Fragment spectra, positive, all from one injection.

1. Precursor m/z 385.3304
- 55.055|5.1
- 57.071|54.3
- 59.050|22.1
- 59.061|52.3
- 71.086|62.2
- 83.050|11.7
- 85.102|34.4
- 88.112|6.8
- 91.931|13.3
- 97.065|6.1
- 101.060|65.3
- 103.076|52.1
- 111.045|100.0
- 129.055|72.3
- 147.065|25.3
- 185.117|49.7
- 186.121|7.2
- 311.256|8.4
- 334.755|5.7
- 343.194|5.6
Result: Ion C23H45O4+, likely [M+H]+ of C23H44O4; structure open. Likely class: Fatty Acyls. Retention time: 14 s.
Peak formulas, by exact mass: 185.117 C10H17O3+; 147.065 C6H11O4+; 129.055 C6H9O3+; 111.045 C6H7O2+; 103.076 C5H11O2+; 101.060 C5H9O2+; 97.065 C6H9O+; 85.102 C6H13+; 83.050 C5H7O+; 71.086 C5H11+; 59.050 C3H7O+; 57.071 C4H9+; 55.055 C4H7+
Chance of each structure for C23H44O4 [M+H]+: CCCCCCCCCCCCCOC(=O)CCCCC(=O)OCC(C)C (in silico) (8%); CCCCCCCCCCCCCOC(=O)CCCCC(=O)OCCCC (in silico) (3%); not listed (89%)

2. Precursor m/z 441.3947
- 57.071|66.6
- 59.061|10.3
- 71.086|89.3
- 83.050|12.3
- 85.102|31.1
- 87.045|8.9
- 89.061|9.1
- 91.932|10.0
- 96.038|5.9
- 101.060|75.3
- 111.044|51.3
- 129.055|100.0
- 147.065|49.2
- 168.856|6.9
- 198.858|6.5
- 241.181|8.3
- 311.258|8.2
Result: Ion C27H53O4+, likely [M+H]+ of C27H52O4; structure open. Likely class: Fatty Acyls. Retention time: 14 s.
Peak formulas, by exact mass: 311.258 C19H35O3+; 241.181 C14H25O3+; 147.065 C6H11O4+; 129.055 C6H9O3+; 111.044 C6H7O2+; 101.060 C5H9O2+; 87.045 C4H7O2+; 85.102 C6H13+; 83.050 C5H7O+; 71.086 C5H11+; 57.071 C4H9+
Chance of each structure for C27H52O4 [M+H]+: CCCCCCCCCCCCCOC(=O)CCCCC(=O)OCCCCCCCC (in silico) (14%); not listed (86%)

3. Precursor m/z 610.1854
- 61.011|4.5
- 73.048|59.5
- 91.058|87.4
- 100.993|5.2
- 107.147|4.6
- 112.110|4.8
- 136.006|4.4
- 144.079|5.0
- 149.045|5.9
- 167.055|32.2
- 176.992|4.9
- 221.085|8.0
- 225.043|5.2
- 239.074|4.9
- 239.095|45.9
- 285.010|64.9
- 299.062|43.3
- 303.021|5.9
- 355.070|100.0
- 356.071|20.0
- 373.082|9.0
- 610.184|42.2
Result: Likely siloxane background ion. Retention time: 21 s.

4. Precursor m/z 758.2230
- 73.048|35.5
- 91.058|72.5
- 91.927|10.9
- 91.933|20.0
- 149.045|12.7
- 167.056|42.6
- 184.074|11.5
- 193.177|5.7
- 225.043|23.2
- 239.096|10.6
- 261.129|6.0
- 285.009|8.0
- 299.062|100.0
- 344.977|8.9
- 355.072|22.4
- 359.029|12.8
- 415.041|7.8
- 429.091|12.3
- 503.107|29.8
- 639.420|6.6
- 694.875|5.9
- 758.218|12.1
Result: Likely siloxane background ion. Retention time: 13 s.

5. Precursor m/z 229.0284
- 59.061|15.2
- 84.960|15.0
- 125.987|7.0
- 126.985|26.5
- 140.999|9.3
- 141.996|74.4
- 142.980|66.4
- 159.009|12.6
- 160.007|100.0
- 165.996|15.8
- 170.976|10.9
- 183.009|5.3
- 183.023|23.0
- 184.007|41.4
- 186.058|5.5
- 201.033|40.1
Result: Likely metal adduct ion. Retention time: 14 s.

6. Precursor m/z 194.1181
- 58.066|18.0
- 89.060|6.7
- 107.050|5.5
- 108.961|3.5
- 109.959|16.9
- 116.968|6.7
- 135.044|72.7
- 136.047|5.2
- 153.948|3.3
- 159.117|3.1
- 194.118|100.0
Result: Ion C11H16NO2+, likely [M+H]+ of C11H15NO2; structure open. Retention time: 24 s.
Peak formulas, by exact mass: 194.118 C11H16NO2+ precursor; 135.044 C8H7O2+ loss of C3H9N; 107.050 C7H7O+ loss of C4H9NO; 58.066 C3H8N+
Chance of each structure for C11H15NO2 [M+H]+: Butyl 4-aminobenzoate, CCCCOC(=O)c1ccc(N)cc1 (20%); pentyl pyridine-4-carboxylate, CCCCCOC(=O)c1ccncc1 (4%); not listed (76%)

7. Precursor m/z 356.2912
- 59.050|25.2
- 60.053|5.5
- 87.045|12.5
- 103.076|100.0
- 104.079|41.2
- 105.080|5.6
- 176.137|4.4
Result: Ion C17H40NO6+, likely [M+NH4]+ of C17H36O6; structure open. The selected precursor is its M+2 isotope peak. Retention time: 19 s.

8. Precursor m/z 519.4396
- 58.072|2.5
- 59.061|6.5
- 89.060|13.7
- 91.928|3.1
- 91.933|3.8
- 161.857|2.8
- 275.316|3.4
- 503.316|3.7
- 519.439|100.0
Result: Tentative composition C31H60NaO4+. Another ion of the same compound would help confirm this. Retention time: 21 s.

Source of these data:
Organism or sample type: Homo sapiens
MS platform: Q-Exactive
Preparation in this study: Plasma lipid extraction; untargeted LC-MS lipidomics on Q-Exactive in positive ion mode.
Material: plasma
Method: positive mode LC-MS, Q-Exactive
Clinical group: normal control
Project: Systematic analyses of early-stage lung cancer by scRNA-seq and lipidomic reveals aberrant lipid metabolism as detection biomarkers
